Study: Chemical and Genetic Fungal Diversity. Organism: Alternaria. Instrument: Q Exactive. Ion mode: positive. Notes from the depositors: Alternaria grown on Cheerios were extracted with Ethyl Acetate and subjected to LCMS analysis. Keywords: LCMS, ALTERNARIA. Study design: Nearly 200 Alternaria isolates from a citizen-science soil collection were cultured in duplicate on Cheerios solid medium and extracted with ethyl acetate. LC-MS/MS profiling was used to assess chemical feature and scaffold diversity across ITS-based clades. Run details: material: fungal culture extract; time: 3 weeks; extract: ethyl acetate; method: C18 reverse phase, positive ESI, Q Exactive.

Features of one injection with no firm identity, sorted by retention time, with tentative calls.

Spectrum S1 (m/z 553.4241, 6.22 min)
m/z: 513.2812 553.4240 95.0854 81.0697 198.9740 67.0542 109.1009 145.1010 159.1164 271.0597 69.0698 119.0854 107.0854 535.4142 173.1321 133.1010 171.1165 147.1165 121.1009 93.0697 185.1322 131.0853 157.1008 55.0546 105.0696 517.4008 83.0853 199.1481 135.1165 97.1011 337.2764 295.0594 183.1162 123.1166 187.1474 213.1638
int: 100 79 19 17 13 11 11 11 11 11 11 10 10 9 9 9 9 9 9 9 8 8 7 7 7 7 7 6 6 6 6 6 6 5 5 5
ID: Best ion formula, uncertain: C36H57O4+.

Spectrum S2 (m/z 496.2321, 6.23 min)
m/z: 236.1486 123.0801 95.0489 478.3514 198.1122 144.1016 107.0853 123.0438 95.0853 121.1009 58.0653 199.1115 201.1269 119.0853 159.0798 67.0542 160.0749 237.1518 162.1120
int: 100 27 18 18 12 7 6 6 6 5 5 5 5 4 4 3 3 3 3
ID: Ranked ion formulas (unconfirmed): C28H34NO7+, score 0.81. Under C28H34NO7+: assigned ions: 236.1486 C10H22NO5+, 201.1269 C14H17O+, 199.1115 C14H15O+, 198.1122 C10H16NO3+, 159.0798 C11H11O+, 144.1016 C7H14NO2+, 123.0801 C8H11O+, 123.0438 C7H7O2+, 119.0853 C9H11+, 107.0853 C8H11+, 95.0853 C7H11+, 95.0489 C6H7O+, 58.0653 C3H8N+.

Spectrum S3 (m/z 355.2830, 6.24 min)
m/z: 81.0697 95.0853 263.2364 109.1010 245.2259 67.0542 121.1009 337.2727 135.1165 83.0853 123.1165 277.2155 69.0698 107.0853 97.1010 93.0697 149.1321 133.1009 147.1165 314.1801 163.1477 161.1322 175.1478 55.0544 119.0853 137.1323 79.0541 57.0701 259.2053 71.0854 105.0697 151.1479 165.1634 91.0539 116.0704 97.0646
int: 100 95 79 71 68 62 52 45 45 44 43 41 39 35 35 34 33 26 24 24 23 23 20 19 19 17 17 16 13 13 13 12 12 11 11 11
ion: [C6H9+] [C7H11+] [C18H31O+ (C3H8O3 lost)] [C8H13+] [C18H29+] [C5H7+] - [C21H37O3+ (H2O lost)] [C10H15+] [C6H11+] [C9H15+] [C18H29O2+ (C3H10O2 lost)] [C5H9+] [C8H11+] [C7H13+] [C7H9+] [C11H17+] - - - [C12H19+] [C12H17+] [C13H19+] [C4H7+] [C9H11+] [C10H17+] [C6H7+] [C4H9+] [C18H27O+ (C3H12O3 lost)] [C5H11+] [C8H9+] [C11H19+] [C12H21+] [C7H7+] - [C6H9O+]
ID: C21H39O4+; most likely C21H38O4 as [M+H]+. No structure assigned.

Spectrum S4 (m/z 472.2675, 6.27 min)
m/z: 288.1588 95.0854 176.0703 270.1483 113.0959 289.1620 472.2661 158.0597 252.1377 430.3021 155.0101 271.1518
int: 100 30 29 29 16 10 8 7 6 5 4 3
ion: [C17H22NO3+] [C7H11+] [C10H10NO2+] [C17H20NO2+] [C7H13O+] - [precursor] [C10H8NO+] [C17H18NO+] - - -
ID: Best ion formula, uncertain: C27H38NO6+.

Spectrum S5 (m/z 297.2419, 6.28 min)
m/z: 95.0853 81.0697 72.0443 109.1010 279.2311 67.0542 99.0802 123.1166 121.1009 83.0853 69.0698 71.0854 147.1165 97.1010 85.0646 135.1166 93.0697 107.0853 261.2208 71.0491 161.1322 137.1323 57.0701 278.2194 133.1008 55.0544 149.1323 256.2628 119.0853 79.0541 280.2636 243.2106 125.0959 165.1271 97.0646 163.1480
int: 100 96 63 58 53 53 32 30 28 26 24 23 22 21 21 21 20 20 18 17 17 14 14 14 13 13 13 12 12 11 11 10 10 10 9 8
ion: [C7H11+] [C6H9+] - [C8H13+] [C18H31O2+ (H2O lost)] [C5H7+] [C6H11O+] [C9H15+] - [C6H11+] [C5H9+] [C5H11+] - [C7H13+] [C5H9O+] [C10H15+] [C7H9+] [C8H11+] [C18H29O+ (2 H2O lost)] [C4H7O+] [C12H17+] [C10H17+] [C4H9+] - - [C4H7+] [C11H17+] - [C9H11+] [C6H7+] - [C18H27+ (3 H2O lost)] [C8H13O+] [C11H17O+] [C6H9O+] [C12H19+]
ID: Tentatively the lipid FA 18:1;O2 (C18H34O4, [M+H-H2O]+).

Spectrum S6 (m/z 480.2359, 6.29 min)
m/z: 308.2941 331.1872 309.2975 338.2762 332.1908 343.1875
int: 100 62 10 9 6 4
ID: Best ion formula, uncertain: C28H34NO6+. This scan alone may not settle the call.

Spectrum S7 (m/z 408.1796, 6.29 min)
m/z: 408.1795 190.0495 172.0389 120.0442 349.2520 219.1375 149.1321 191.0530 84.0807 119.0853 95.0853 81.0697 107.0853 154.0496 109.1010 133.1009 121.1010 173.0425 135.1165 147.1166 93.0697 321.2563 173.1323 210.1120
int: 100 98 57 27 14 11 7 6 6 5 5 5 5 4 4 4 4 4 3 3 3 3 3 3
ion: [precursor] [C10H8NO3+] [C10H6NO2+] [C7H6NO+] - [C14H19O2+] [C11H17+] - [C5H10N+] [C9H11+] [C7H11+] [C6H9+] [C8H11+] [C7H8NO3+] [C8H13+] - - - - - - - - -
ID: Best ion formula, uncertain: C24H26NO5+.

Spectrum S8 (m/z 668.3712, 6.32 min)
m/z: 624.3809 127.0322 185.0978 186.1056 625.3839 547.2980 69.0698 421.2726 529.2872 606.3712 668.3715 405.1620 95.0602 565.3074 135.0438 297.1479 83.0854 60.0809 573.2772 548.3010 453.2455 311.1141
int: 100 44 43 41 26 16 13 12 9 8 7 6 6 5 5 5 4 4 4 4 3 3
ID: Neutral losses: CO2 to 624.3809. Small ions: 95.0602 C5H7N2+, 69.0698 C5H9+.

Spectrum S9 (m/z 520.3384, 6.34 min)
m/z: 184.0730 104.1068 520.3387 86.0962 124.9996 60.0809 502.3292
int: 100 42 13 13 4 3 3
ion: [C5H15NO4P+] [C5H14NO+] [precursor] [C5H12N+] [C2H6O4P+] - -
ID: C26H51NO7P+; most likely C26H50NO7P as [M+H]+. No structure assigned. Likely class: Glycerophospholipids.

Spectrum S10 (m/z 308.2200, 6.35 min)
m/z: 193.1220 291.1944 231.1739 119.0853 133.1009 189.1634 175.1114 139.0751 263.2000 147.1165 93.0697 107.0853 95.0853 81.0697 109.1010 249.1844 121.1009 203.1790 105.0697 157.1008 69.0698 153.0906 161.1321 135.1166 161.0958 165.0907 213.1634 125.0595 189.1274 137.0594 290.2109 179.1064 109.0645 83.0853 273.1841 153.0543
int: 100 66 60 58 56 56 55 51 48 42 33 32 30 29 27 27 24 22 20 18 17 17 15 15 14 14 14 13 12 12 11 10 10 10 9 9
ion: [C12H17O2+] [C18H27O3+ (NH3 lost)] [C16H23O+ (C2H7NO2 lost)] [C9H11+] - [C14H21+] [C12H15O+] [C8H11O2+] [C17H27O2+ (CH3NO lost)] - [C7H9+] [C8H11+] [C7H11+] [C6H9+] [C8H13+] [C16H25O2+ (C2H5NO lost)] - [C15H23+] [C8H9+] [C12H13+] [C5H9+] [C9H13O2+] [C12H17+] [C10H15+] [C11H13O+] [C10H13O2+] [C16H21+ (C2H9NO3 lost)] [C7H9O2+] [C13H17O+] [C8H9O2+] [C18H28NO2+ (H2O lost)] [C11H15O2+] [C7H9O+] [C6H11+] [C18H25O2+ (H2O + NH3 lost)] [C8H9O3+]
ID: Best ion formula, uncertain: C18H30NO3+. This scan alone may not settle the call.

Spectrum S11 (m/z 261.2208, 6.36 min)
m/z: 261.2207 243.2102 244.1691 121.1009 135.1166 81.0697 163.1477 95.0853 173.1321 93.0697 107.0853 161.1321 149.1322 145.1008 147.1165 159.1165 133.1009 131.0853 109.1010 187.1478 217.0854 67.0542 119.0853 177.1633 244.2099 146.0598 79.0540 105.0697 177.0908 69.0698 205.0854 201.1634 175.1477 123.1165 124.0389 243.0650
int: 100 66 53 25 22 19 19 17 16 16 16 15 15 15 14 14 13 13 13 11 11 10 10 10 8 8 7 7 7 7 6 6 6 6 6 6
ion: [precursor] [C18H27+ (H2O lost)] - - [C10H15+] [C6H9+] [C12H19+ (C6H10O lost)] [C7H11+] [C13H17+ (C5H12O lost)] [C7H9+] [C8H11+] [C12H17+] [C11H17+] [C11H13+] - [C12H15+] - [C10H11+] [C8H13+] [C14H19+ (C4H10O lost)] - [C5H7+] [C9H11+] [C13H21+ (C5H8O lost)] - - [C6H7+] [C8H9+] - [C5H9+] - [C15H21+ (C3H8O lost)] [C13H19+ (C5H10O lost)] [C9H15+] - -
ID: Tentatively the lipid FA 18:3 (C18H30O2, [M+H-H2O]+).

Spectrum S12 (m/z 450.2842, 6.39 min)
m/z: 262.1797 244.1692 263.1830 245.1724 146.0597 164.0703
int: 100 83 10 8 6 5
ion: [C16H24NO2+] [C16H22NO+] - - [C9H8NO+] [C9H10NO2+]
ID: Best ion formula, uncertain: C25H40NO6+. This scan alone may not settle the call.

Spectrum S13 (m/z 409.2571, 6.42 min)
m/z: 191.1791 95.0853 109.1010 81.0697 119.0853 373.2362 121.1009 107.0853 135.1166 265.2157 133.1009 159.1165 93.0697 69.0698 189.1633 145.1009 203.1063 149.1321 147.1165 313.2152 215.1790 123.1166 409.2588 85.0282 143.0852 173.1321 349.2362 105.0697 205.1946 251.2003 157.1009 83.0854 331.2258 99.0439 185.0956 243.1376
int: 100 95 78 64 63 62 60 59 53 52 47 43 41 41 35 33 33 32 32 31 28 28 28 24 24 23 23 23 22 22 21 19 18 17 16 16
ion: [C14H23+] [C7H11+] [C8H13+] [C6H9+] [C9H11+] [C23H33O4+ (2 H2O lost)] - [C8H11+] [C10H15+] [C17H29O2+] - [C12H15+] [C7H9+] [C5H9+] [C14H21+] [C11H13+] [C13H15O2+] [C11H17+] - [C21H29O2+ (C2H8O4 lost)] [C16H23+] [C9H15+] [precursor] [C4H5O2+] [C11H11+] [C13H17+] [C21H33O4+ (C2H4O2 lost)] [C8H9+] [C15H25+] [C16H27O2+] [C12H13+] [C6H11+] [C21H31O3+ (C2H6O3 lost)] [C5H7O2+] [C13H13O+] -
ID: Best ion formula, uncertain: C23H37O6+. Likely class: Prenol lipids.

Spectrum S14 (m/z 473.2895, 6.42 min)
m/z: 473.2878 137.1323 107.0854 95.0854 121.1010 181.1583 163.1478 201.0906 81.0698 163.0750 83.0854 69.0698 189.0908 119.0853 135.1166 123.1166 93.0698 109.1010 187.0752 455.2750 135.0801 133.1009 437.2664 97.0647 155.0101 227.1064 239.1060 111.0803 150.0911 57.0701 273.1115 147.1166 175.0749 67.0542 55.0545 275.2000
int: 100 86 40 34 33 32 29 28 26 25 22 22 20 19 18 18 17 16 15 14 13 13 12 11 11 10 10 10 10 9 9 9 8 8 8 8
ion: [precursor] [C10H17+] [C8H11+] [C7H11+] - [C12H21O+] [C12H19+] [C13H13O2+] [C6H9+] [C10H11O2+] [C6H11+] [C5H9+] [C12H13O2+] [C9H11+] [C10H15+] [C9H15+] [C7H9+] [C8H13+] [C12H11O2+] - [C9H11O+] - [C28H37O4+ (2 H2O lost)] [C6H9O+] - [C15H15O2+] [C16H15O2+] [C7H11O+] - [C4H9+] [C16H17O4+] - [C11H11O2+] [C5H7+] [C4H7+] [C18H27O2+]
ID: Best ion formula, uncertain: C28H41O6+.

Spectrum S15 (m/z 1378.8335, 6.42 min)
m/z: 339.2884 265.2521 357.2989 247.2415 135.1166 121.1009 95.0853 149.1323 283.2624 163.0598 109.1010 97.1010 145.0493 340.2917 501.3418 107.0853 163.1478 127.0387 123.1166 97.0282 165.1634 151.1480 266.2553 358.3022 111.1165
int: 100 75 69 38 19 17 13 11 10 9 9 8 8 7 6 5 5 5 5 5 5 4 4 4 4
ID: Small ions: 163.1478 C12H19+, 163.0598 C6H11O5+, 149.1323 C11H17+, 145.0493 C6H9O4+, 135.1166 C10H15+, 127.0387 C6H7O3+, 123.1166 C9H15+, 109.1010 C8H13+, 107.0853 C8H11+, 97.1010 C7H13+, 97.0282 C5H5O2+, 95.0853 C7H11+.

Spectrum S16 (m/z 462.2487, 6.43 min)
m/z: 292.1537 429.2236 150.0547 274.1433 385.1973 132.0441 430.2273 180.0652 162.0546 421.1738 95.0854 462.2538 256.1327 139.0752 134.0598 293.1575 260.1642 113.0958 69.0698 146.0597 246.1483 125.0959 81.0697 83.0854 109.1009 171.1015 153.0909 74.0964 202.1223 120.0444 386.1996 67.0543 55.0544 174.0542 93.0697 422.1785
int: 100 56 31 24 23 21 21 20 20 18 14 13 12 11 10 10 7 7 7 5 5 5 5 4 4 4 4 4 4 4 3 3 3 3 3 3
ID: Small ions: 139.0752 C8H11O2+, 113.0958 C7H13O+, 95.0854 C7H11+, 69.0698 C5H9+.
